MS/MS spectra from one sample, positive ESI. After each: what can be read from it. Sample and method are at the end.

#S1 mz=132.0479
55.0221 ... 4
56.0499 ... 4
61.0110 ... 100 = C2H5S+ (C3H5NO lost)
68.0500 ... 16 = C4H6N+ (CH4OS lost)
72.0446 ... 41 = C3H6NO+ (C2H4S lost)
72.0811 ... 5 = C4H10N+ (COS lost)
84.0447 ... 19 = C4H6NO+ (CH4S lost)
86.0348 ... 5
86.0603 ... 8 = C4H8NO+ (CH2S lost)
86.0964 ... 29
90.0552 ... 23
95.1264 ... 4
114.0551 ... 8
117.0566 ... 4
132.0476 ... 9 = C5H10NOS+ (precursor)
ID: C5H10NOS+; most likely C5H9NOS as [M+H]+. No structure assigned. Elutes at 7.9 min. CE 30.
Ranked candidates for C5H9NOS [M+H]+: N-(2-sulfanylethyl)prop-2-enamide, C=CC(=O)NCCS 13%; N-(methylsulfanylmethyl)prop-2-enamide, C=CC(=O)NCSC 9%; not listed 78%

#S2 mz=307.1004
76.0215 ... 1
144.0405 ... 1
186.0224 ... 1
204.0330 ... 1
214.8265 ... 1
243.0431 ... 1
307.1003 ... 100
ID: Composition C10H20NaO9+; not identified further. This ion alone may not settle the call. Elutes at 8.1 min. CE 30.

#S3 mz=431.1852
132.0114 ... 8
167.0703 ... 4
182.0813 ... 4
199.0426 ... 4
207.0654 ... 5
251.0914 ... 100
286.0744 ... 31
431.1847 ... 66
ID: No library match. Candidate ion formulas, none certain: C19H31N2O7S+ 0.87. Top candidate: [M+H]+ of C19H30N2O7S. If C19H31N2O7S+: fragment formulas: 286.0744 C12H16NO5S+, 251.0914 C13H15O5+, 207.0654 C11H11O4+, 199.0426 C9H11O3S+, 167.0703 C9H11O3+, 132.0114 C4H6NO2S+. Elutes at 7.8 min. CE 30.

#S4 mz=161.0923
56.0499 ... 8 = C3H6N+ (C3H7NO3 lost)
84.0446 ... 48 = C4H6NO+ (C2H7NO2 lost)
86.0601 ... 4 = C4H8NO+ (C2H5NO2 lost)
102.0553 ... 6 = C4H8NO2+ (C2H5NO lost)
115.0868 ... 38 = C5H11N2O+ (CH2O2 lost)
116.0709 ... 3
130.0500 ... 27 = C5H8NO3+ (CH5N lost)
144.0658 ... 100 = C6H10NO3+ (NH3 lost)
161.0924 ... 22 = C6H13N2O3+ (precursor)
ID: Tentatively N5-methylglutamine, CNC(=O)CCC(N)C(=O)O (C6H12N2O3, [M+H]+). Class: Carboxylic acids and derivatives. Elutes at 8.0 min. CE 30.
Ranked candidates for C6H12N2O3 [M+H]+: N5-methylglutamine, CNC(=O)CCC(N)C(=O)O 69%; not listed 31%

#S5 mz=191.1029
82.0652 ... 3
84.0445 ... 20 = C4H6NO+ (C3H9NO3 lost)
110.0602 ... 4
128.0707 ... 63 = C6H10NO2+ (CH5NO2 lost)
130.0500 ... 61 = C5H8NO3+ (C2H7NO lost)
145.0973 ... 22 = C6H13N2O2+ (CH2O2 lost)
156.0656 ... 100 = C7H10NO3+ (H2O + NH3 lost)
174.0763 ... 57 = C7H12NO4+ (NH3 lost)
191.1028 ... 32 = C7H15N2O4+ (precursor)
ID: Tentatively 5-amino-2-(2-hydroxyethylamino)-5-oxopentanoic acid, NC(=O)CCC(NCCO)C(=O)O (C7H14N2O4, [M+H]+). Elutes at 8.1 min. CE 30.
Ranked candidates for C7H14N2O4 [M+H]+: 5-amino-2-(2-hydroxyethylamino)-5-oxopentanoic acid, NC(=O)CCC(NCCO)C(=O)O 56%; not listed 44%

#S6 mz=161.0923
56.0499 ... 100 = C3H6N+ (C3H7NO3 lost)
60.0447 ... 4 = C2H6NO+ (C4H7NO2 lost)
84.0446 ... 14 = C4H6NO+ (C2H7NO2 lost)
98.0602 ... 5 = C5H8NO+ (CH5NO2 lost)
101.0711 ... 22 = C4H9N2O+ (C2H4O2 lost)
102.0551 ... 16 = C4H8NO2+ (C2H5NO lost)
115.0867 ... 47 = C5H11N2O+ (CH2O2 lost)
119.0817 ... 4
130.0498 ... 6 = C5H8NO3+ (CH5N lost)
143.0817 ... 12 = C6H11N2O2+ (H2O lost)
144.0657 ... 96 = C6H10NO3+ (NH3 lost)
161.0923 ... 31 = C6H13N2O3+ (precursor)
ID: Tentatively 4-Acetamido-2-aminobutanoic acid, CC(=O)NCCC(N)C(=O)O (C6H12N2O3, [M+H]+). Elutes at 8.1 min. CE 30.
Ranked candidates for C6H12N2O3 [M+H]+: 4-Acetamido-2-aminobutanoic acid, CC(=O)NCCC(N)C(=O)O 64%; 2-acetamido-4-aminobutanoic acid, CC(=O)NC(CCN)C(=O)O 8%; not listed 28%

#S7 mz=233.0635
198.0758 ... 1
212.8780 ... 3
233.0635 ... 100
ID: Composition C7H14NaO7+; not identified further. This ion alone may not settle the call. Elutes at 7.9 min. CE 30.

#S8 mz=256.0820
73.0285 ... 17 = C3H5O2+ (C8H9NO4 lost)
124.0395 ... 100 = C6H6NO2+ from *[n+]1cccc(C(=O)[O-])c1
256.0809 ... 4 = C11H14NO6+ (precursor)
ID: [M]+ of C11H14NO6, probably ribosylnicotinic acid, O=C([O-])c1ccc[n+](C2OC(CO)C(O)C2O)c1. Elutes at 8.0 min. CE 30.
Ranked candidates for C11H13NO6 [M]+: ribosylnicotinic acid, O=C([O-])c1ccc[n+](C2OC(CO)C(O)C2O)c1 82%; not listed 18%

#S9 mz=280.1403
70.0653 ... 16 = C4H8N+
72.0810 ... 7 = C4H10N+
106.0289 ... 13 = C6H4NO+ (C5H18O6 lost)
112.0870 ... 7
113.0711 ... 3
118.0865 ... 8 = C5H12NO2+ (C6H10O5 lost)
123.0554 ... 8
130.0866 ... 6 = C6H12NO2+ (C5H10O5 lost)
174.1032 ... 3
175.0866 ... 5
177.1026 ... 5
198.1125 ... 4 = C10H16NO3+ (CH6O4 lost)
202.0975 ... 7
216.1234 ... 16 = C10H18NO4+ (CH2O2 + H2O lost)
217.1090 ... 2
220.1083 ... 14
221.0922 ... 21
234.1338 ... 5 = C10H20NO5+ (CH2O2 lost)
244.1180 ... 17 = C11H18NO5+ (2 H2O lost)
262.1289 ... 34 = C11H20NO6+ (H2O lost)
263.1141 ... 26
280.1406 ... 100 = C11H22NO7+ (precursor)
ID: Tentative composition C11H22NO7+. This ion alone may not settle the call. Elutes at 7.9 min. CE 30.

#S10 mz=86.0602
58.0654 ... 1 = C3H8N+ (CO lost)
69.0336 ... 2 = C4H5O+ (NH3 lost)
69.0700 ... 1
86.0601 ... 100 = C4H8NO+ (precursor)
ID: C4H8NO+; most likely C4H7NO as [M+H]+. No structure assigned. Elutes at 7.9 min. CE 30.
Ranked candidates: 2-Pyrrolidinone, OC1=NCCC1 as [M+H]+ 14%; gamma-Aminobutyric acid, NCCCC(=O)O as [M+H-H2O]+ 3%; not listed 83%

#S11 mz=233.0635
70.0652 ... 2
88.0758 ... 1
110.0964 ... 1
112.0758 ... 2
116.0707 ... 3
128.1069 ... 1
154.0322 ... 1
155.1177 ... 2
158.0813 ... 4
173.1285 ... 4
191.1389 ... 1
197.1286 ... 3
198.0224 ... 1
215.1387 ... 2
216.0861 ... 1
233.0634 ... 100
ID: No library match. No formula scored well. Fragments with one fitting formula: 112.0758 C6H10NO+, 70.0652 C4H8N+. Often a marker: 70.0652 (proline immonium); isomers are possible. Elutes at 7.9 min. CE 30.

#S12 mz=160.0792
53.0390 ... 4
55.0546 ... 6 = C4H7+ (C3H7NOS lost)
61.0109 ... 14 = C2H5S+ (C5H9NO lost)
65.0058 ... 22 = CH5OS+ (C6H9N lost)
67.0544 ... 29 = C5H7+ (C2H7NOS lost)
69.0701 ... 32 = C5H9+ (C2H5NOS lost)
70.0653 ... 7 = C4H8N+ (C3H6OS lost)
79.0544 ... 13 = C6H7+ (CH7NOS lost)
95.0493 ... 24 = C6H7O+ (CH7NS lost)
96.0809 ... 100 = C6H10N+ (CH4OS lost)
105.0449 ... 6
114.0915 ... 3
115.0578 ... 18 = C6H11S+ (CH3NO lost)
142.9961 ... 9
143.0525 ... 3
160.0792 ... 70 = C7H14NOS+ (precursor)
ID: Tentatively 6-methylsulfinylhexanenitrile, C[S+]([O-])CCCCCC#N or a related isomer (C7H13NOS, [M+H]+). Elutes at 7.9 min. CE 30.
Ranked candidates for C7H13NOS [M+H]+: 6-methylsulfinylhexanenitrile, C[S+]([O-])CCCCCC#N 31%; 6-(methylthio)hexanenitrile oxide, CSCCCCCC#[N+][O-] 7%; not listed 62%

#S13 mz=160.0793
53.0390 ... 4 = C4H5+ (C3H9NOS lost)
55.0546 ... 6 = C4H7+ (C3H7NOS lost)
61.0109 ... 15 = C2H5S+ (C5H9NO lost)
65.0058 ... 20 = CH5OS+ (C6H9N lost)
67.0544 ... 29 = C5H7+ (C2H7NOS lost)
69.0700 ... 34 = C5H9+ (C2H5NOS lost)
70.0652 ... 7 = C4H8N+ (C3H6OS lost)
79.0543 ... 12 = C6H7+ (CH7NOS lost)
95.0493 ... 25 = C6H7O+ (CH7NS lost)
96.0809 ... 100 = C6H10N+ (CH4OS lost)
105.0449 ... 6
112.0756 ... 3
114.0552 ... 6
115.0577 ... 17 = C6H11S+ (CH3NO lost)
142.9960 ... 10
160.0791 ... 79 = C7H14NOS+ (precursor)
ID: C7H14NOS+; most likely C7H13NOS as [M+H]+. No structure assigned. Elutes at 8.1 min. CE 30.
Ranked candidates for C7H13NOS [M+H]+: 6-methylsulfinylhexanenitrile, C[S+]([O-])CCCCCC#N 61%; 6-(methylthio)hexanenitrile oxide, CSCCCCCC#[N+][O-] 7%; not listed 32%

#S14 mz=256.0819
57.0339 ... 3
124.0395 ... 100 = C6H6NO2+ from *[n+]1cccc(C(=O)[O-])c1
133.0498 ... 7 = C5H9O4+ from *C1OC(CO)C(O)C1O
ID: [M]+ of C11H14NO6, probably ribosylnicotinic acid, O=C([O-])c1ccc[n+](C2OC(CO)C(O)C2O)c1. Class: Organooxygen compounds. Elutes at 7.9 min. CE 30.
Ranked candidates for C11H13NO6 [M]+: ribosylnicotinic acid, O=C([O-])c1ccc[n+](C2OC(CO)C(O)C2O)c1 83%; not listed 17%

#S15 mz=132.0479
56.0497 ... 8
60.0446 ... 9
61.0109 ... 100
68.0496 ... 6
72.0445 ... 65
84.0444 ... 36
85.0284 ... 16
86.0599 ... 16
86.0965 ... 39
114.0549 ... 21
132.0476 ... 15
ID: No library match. No formula scored well. Losses from the precursor: CH4S to 84.0444. Fragments with one fitting formula: 86.0599 C4H8NO+, 84.0444 C4H6NO+, 72.0445 C3H6NO+, 68.0496 C4H6N+, 60.0446 C2H6NO+, 56.0497 C3H6N+. Often a marker: 84.0444 (glutamate or glutamine fragment); isomers are possible. Elutes at 7.9 min. CE 30.

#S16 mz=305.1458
60.0559 ... 10
70.0653 ... 8 = C4H8N+
112.0757 ... 2 = C6H10NO+ (C5H11N3O5 lost)
112.0868 ... 2 = C5H10N3+ (C6H11NO6 lost)
113.0709 ... 1 = C5H9N2O+ (C6H12N2O5 lost)
114.1025 ... 1
116.0708 ... 1 = C5H10NO2+ (C6H11N3O4 lost)
130.0976 ... 9 = C5H12N3O+ (C6H9NO5 lost)
158.0597 ... 1 = C10H8NO+ (CH13N3O5 lost)
158.0933 ... 2 = C6H12N3O2+ (C5H9NO4 lost)
200.0918 ... 28 = C9H14NO4+ (C2H7N3O2 lost)
202.1076 ... 2 = C9H16NO4+ (C2H5N3O2 lost)
218.1029 ... 1
241.1185 ... 1
246.0974 ... 9 = C10H16NO6+ (CH5N3 lost)
270.1087 ... 2 = C11H16N3O5+ (H2O + NH3 lost)
288.1195 ... 3 = C11H18N3O6+ (NH3 lost)
305.1456 ... 100 = C11H21N4O6+ (precursor)
ID: Tentatively Nopaline, N=C(N)NCCCC(NC(CCC(=O)O)C(=O)O)C(=O)O (C11H20N4O6, [M+H]+). Elutes at 8.1 min. CE 30.
Ranked candidates for C11H20N4O6 [M+H]+: Nopaline, N=C(N)NCCCC(NC(CCC(=O)O)C(=O)O)C(=O)O 62%; NNC=NCCCC(NC(CCC(=O)O)C(=O)O)C(=O)O 4%; not listed 34%

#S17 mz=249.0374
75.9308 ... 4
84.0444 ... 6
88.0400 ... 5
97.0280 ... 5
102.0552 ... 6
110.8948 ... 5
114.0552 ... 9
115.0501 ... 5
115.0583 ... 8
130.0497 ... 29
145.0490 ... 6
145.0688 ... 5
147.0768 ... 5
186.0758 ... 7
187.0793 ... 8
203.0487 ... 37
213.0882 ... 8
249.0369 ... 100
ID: Composition C7H14KO7+; not identified further. This ion alone may not settle the call. Elutes at 7.9 min. CE 30.

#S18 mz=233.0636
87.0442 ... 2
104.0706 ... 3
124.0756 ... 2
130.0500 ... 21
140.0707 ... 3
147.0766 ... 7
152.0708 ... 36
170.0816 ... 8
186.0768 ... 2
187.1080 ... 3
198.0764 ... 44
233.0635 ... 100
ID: Tentative composition C7H14NaO7+. This ion alone may not settle the call. Some main peaks are unassigned, so the spectrum may be mixed. Elutes at 8.0 min. CE 30.

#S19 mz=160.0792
53.0390 ... 4
55.0546 ... 5 = C4H7+ (C3H7NOS lost)
61.0110 ... 15 = C2H5S+ (C5H9NO lost)
65.0058 ... 21 = CH5OS+ (C6H9N lost)
67.0544 ... 29 = C5H7+ (C2H7NOS lost)
69.0701 ... 33 = C5H9+ (C2H5NOS lost)
70.0654 ... 7 = C4H8N+ (C3H6OS lost)
74.9900 ... 3
79.0544 ... 13 = C6H7+ (CH7NOS lost)
95.0493 ... 19 = C6H7O+ (CH7NS lost)
96.0809 ... 100 = C6H10N+ (CH4OS lost)
105.0449 ... 5
112.0757 ... 3
114.0918 ... 3
115.0578 ... 18 = C6H11S+ (CH3NO lost)
142.9961 ... 7
144.0658 ... 5
160.0792 ... 79 = C7H14NOS+ (precursor)
ID: Tentatively 6-methylsulfinylhexanenitrile, C[S+]([O-])CCCCCC#N or a related isomer (C7H13NOS, [M+H]+). Elutes at 8.0 min. CE 30.
Ranked candidates for C7H13NOS [M+H]+: 6-methylsulfinylhexanenitrile, C[S+]([O-])CCCCCC#N 31%; 6-(methylthio)hexanenitrile oxide, CSCCCCCC#[N+][O-] 7%; not listed 62%

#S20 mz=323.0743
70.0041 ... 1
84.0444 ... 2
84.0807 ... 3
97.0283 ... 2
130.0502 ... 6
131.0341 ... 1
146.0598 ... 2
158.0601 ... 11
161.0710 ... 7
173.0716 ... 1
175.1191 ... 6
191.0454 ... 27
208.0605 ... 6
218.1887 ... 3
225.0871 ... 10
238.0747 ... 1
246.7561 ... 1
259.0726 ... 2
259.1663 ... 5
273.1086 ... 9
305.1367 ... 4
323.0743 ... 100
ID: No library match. No formula scored well. Fragments with one fitting formula: 146.0598 C9H8NO+, 130.0502 C5H8NO3+, 97.0283 C5H5O2+, 84.0807 C5H10N+, 84.0444 C4H6NO+. Elutes at 8.1 min. CE 30.

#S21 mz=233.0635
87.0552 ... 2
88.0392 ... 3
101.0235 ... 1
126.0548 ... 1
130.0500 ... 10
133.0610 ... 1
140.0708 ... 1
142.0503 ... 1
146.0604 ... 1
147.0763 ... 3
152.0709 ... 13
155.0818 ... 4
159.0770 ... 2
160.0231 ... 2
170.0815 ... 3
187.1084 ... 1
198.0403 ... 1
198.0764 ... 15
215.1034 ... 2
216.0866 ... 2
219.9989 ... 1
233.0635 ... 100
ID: Composition C7H14NaO7+; not identified further. This ion alone may not settle the call. Elutes at 8.0 min. CE 30.

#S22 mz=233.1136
87.0441 ... 4
104.0709 ... 5 = C4H10NO2+ (C5H7NO3 lost)
124.0762 ... 4 = C7H10NO+ (C2H7NO4 lost)
130.0501 ... 41 = C5H8NO3+ (C4H9NO2 lost)
140.0707 ... 6 = C7H10NO2+ (C2H7NO3 lost)
147.0766 ... 18 = C5H11N2O3+ (C4H6O2 lost)
152.0708 ... 74 = C8H10NO2+ (CH7NO3 lost)
170.0816 ... 16 = C8H12NO3+ (CH5NO2 lost)
186.0768 ... 5 = C8H12NO4+ (CH5NO lost)
187.1083 ... 6 = C8H15N2O3+ (CH2O2 lost)
198.0764 ... 100 = C9H12NO4+ (H2O + NH3 lost)
216.0869 ... 3
233.1136 ... 20 = C9H17N2O5+ (precursor)
ID: C9H17N2O5+; most likely C9H16N2O5 as [M+H]+. No structure assigned. The spectrum may be mixed. Elutes at 8.0 min. CE 30.
Ranked candidates for C9H16N2O5 [M+H]+: N-(3-carboxypropyl)glutamine, NC(=O)CCC(NCCCC(=O)O)C(=O)O 10%; not listed 90%

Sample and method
Sample origin: Arabidopsis thaliana
MS platform: Thermo Q Exactive HF hybrid Orbitrap
Material: plant tissue
Method: HILIC amide, positive mode
Project: Arabidopsis Nit1 knockout metabolomics
Repository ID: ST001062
